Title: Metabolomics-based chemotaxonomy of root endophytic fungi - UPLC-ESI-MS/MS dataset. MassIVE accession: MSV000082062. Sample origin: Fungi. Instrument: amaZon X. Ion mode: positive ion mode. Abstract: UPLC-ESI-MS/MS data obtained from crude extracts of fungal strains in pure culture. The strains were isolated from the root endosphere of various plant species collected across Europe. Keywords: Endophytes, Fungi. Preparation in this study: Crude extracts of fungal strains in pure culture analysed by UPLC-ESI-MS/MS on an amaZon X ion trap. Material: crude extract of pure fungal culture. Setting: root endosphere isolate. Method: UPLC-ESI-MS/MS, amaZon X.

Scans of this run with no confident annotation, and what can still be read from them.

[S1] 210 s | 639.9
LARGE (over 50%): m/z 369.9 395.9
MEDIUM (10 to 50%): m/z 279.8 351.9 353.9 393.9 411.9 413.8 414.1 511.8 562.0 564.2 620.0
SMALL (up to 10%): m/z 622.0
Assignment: Likely inorganic or metal-containing ion. Estimated probability 0.65.

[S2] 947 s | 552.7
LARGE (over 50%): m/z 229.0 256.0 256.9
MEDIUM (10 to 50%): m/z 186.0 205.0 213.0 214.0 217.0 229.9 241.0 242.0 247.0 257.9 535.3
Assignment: Likely inorganic or metal-containing ion. Estimated probability 0.65.

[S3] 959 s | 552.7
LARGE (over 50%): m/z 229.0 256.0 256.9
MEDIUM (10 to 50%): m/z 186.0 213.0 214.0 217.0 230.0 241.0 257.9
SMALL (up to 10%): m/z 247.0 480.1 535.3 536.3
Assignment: Likely inorganic or metal-containing ion. Estimated probability 0.65.
